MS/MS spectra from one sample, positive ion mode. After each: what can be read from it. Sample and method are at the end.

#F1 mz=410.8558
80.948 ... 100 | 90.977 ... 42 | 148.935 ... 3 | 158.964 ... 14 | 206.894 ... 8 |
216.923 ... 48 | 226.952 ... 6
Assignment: Likely inorganic or metal-containing ion. Elutes at 0.3 min.

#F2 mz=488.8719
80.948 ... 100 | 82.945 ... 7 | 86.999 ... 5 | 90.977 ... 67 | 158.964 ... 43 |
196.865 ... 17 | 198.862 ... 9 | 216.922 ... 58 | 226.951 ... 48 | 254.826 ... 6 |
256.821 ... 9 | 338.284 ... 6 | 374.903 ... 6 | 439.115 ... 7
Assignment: Likely inorganic or metal-containing ion. Elutes at 0.3 min.

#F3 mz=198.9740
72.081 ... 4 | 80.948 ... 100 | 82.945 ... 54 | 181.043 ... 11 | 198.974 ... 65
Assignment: Likely inorganic or metal-containing ion. Elutes at 0.4 min.

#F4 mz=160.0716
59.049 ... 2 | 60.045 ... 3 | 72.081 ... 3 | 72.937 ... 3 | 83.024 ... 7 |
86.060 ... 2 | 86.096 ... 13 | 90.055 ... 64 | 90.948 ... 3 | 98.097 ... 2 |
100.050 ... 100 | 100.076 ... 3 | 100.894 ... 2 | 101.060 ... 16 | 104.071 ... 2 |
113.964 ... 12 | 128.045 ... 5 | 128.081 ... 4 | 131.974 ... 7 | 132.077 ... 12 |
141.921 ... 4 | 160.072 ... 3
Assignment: C5H10N3O3+; most likely C5H9N3O3 as [M+H]+. No structure assigned. Elutes at 0.4 min.
Annotated peaks: 83.024 C3H3N2O+ (C2H7NO2 lost); 90.055 C3H8NO2+ (C2H2N2O lost); 100.050 C3H6N3O+ (C2H4O2 lost); 128.045 C4H6N3O2+ (CH4O lost); 132.077 C4H10N3O2+ (CO lost); 160.072 C5H10N3O3+ precursor

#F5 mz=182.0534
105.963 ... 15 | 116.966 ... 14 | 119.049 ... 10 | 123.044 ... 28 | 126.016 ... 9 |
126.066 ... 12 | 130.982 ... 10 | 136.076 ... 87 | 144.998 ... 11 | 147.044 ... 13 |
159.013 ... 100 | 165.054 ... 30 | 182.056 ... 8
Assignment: Tentative composition C5H9N3NaO3+. This ion alone may not settle the call. Much of the strong signal is not assigned to this ion. Elutes at 0.4 min.

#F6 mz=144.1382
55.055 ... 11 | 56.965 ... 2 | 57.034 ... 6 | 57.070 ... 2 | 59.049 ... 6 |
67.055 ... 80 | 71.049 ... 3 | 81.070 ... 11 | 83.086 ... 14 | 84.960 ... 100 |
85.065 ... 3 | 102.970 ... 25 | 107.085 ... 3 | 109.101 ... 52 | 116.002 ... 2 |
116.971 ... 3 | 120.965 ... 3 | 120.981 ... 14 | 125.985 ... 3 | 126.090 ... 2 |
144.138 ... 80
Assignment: Composition C8H18NO+; not identified further. Elutes at 0.6 min.
Annotated peaks: 55.055 C4H7+ (C4H11NO lost); 57.034 C3H5O+ (C5H13N lost); 59.049 C3H7O+ (C5H11N lost); 67.055 C5H7+ (C3H11NO lost); 81.070 C6H9+ (C2H9NO lost); 83.086 C6H11+ (C2H7NO lost); 109.101 C8H13+ (H2O + NH3 lost); 144.138 C8H18NO+ precursor

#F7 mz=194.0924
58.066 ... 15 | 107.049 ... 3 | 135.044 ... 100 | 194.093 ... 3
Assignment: Tentative composition C9H12N3O2+. Elutes at 1.0 min.
Annotated peaks: 58.066 C3H8N+; 135.044 C8H7O2+ (CH5N3 lost); 194.093 C9H12N3O2+ precursor

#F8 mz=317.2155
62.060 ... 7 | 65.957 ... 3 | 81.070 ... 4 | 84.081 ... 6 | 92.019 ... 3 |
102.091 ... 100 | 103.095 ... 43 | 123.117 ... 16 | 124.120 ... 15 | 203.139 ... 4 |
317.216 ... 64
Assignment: C16H30NO5+; most likely C16H29NO5 as [M+H]+. No structure assigned. What was isolated is the M+1 isotope of that ion. Elutes at 2.0 min.

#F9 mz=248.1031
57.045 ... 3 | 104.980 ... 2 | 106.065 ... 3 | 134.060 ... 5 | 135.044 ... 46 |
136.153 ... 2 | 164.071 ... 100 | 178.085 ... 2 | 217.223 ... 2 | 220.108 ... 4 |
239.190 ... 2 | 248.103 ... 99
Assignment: C12H14N3O3+; most likely C12H13N3O3 as [M+H]+. No structure assigned. Elutes at 2.0 min.
Annotated peaks: 134.060 C8H8NO+; 135.044 C8H7O2+; 164.071 C9H10NO2+ (C3H4N2O lost); 220.108 C11H14N3O2+ (CO lost); 248.103 C12H14N3O3+ precursor
Chance of each structure for C12H13N3O3 [M+H]+: CN=C1NC(=O)C(Cc2ccc3c(c2)OCO3)N1 (in silico): 16%; CN1C(=N)NC(=O)C1Cc1ccc2c(c1)OCO2 (in silico): 5%; CN=C1NC(=O)C(C)(c2ccc3c(c2)OCO3)N1: 4%; other: 75%

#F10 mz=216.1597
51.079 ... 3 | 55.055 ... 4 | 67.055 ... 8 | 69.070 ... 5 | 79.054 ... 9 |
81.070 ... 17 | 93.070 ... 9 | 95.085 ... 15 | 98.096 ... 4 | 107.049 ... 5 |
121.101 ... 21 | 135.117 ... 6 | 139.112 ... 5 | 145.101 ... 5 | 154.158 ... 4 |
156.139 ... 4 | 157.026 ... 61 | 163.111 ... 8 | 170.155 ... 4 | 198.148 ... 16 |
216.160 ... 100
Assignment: Tentative composition C11H22NO3+. Elutes at 2.0 min.
Annotated peaks: 55.055 C4H7+; 67.055 C5H7+; 69.070 C5H9+; 79.054 C6H7+; 81.070 C6H9+; 93.070 C7H9+; 95.085 C7H11+; 98.096 C6H12N+; 107.049 C7H7O+; 135.117 C10H15+ (CH7NO3 lost); 139.112 C9H15O+ (C2H7NO2 lost); 145.101 C11H13+ (H9NO3 lost); 154.158 C10H20N+ (CH2O3 lost); 156.139 C9H18NO+ (C2H4O2 lost); 163.111 C11H15O+ (2 H2O + NH3 lost); 198.148 C11H20NO2+ (H2O lost); 216.160 C11H22NO3+ precursor

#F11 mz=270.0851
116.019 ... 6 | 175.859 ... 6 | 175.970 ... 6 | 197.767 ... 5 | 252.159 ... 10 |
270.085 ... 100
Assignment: Tentative composition C12H13N3NaO3+. This ion alone may not settle the call. Elutes at 2.0 min.

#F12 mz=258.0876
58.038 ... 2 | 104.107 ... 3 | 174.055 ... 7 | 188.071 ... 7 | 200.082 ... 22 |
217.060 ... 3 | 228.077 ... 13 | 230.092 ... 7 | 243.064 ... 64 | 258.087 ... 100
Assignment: C13H12N3O3+; most likely C13H11N3O3 as [M+H]+. No structure assigned. Elutes at 2.1 min.
Annotated peaks: 174.055 C10H8NO2+ (C3H4N2O lost); 188.071 C11H10NO2+ (C2H2N2O lost); 200.082 C11H10N3O+ (C2H2O2 lost); 217.060 C11H9N2O3+ (C2H3N lost); 228.077 C12H10N3O2+ (CH2O lost); 230.092 C12H12N3O2+ (CO lost); 243.064 C12H9N3O3+•; 258.087 C13H12N3O3+ precursor

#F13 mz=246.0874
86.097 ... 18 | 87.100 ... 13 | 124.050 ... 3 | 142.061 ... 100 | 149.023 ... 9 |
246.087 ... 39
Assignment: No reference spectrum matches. Ranked ion formulas (unconfirmed): C12H12N3O3+ (score 0.87, explains 76%). If right, neutral C12H11N3O3, [M+H]+. Assuming C12H12N3O3+: assigned ions: 149.023 C8H5O3+, 142.061 C5H8N3O2+. Elutes at 2.2 min.

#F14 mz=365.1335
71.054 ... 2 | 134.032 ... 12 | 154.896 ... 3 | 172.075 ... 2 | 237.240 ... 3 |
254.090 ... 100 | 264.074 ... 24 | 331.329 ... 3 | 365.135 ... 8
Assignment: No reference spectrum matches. Ranked ion formulas (unconfirmed): C17H21N2O7+ (score 0.19, explains 69%). Elutes at 2.2 min.

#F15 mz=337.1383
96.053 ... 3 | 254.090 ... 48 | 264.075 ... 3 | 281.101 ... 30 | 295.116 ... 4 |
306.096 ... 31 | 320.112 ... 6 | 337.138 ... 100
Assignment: C15H18N6NaO2+; most likely C15H18N6O2 as [M+Na]+. No structure assigned. This ion alone may not settle the call. Elutes at 2.3 min.
Annotated peaks: 254.090 C12H13N3NaO2+ (C3H5N3 lost); 264.075 C13H11N3NaO2+ (C2H7N3 lost); 281.101 C13H14N4NaO2+ (C2H4N2 lost); 295.116 C14H16N4NaO2+ (CH2N2 lost); 306.096 C14H13N5NaO2+ (CH5N lost); 320.112 C15H15N5NaO2+ (NH3 lost); 337.138 C15H18N6NaO2+ precursor

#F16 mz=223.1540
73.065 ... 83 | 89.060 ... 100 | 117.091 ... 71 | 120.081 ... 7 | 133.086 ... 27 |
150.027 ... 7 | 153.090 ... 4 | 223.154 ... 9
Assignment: [M+H]+ of C10H22O5, probably 3,6,9,12-Tetraoxatetradecan-1-ol, CCOCCOCCOCCOCCO. Likely class: Organooxygen compounds. Elutes at 2.3 min.
Annotated peaks: 73.065 C4H9O+ (piece *CCOCC); 89.060 C4H9O2+; 117.091 C6H13O2+ (piece *CCOCCOCC); 133.086 C6H13O3+ (C4H10O2 lost); 223.154 C10H23O5+ precursor
Chance of each structure for C10H22O5 [M+H]+: 3,6,9,12-Tetraoxatetradecan-1-ol, CCOCCOCCOCCOCCO: 80%; other: 20%

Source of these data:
Source given for the study: environmental samples
Mass spectrometer: Q Exactive
This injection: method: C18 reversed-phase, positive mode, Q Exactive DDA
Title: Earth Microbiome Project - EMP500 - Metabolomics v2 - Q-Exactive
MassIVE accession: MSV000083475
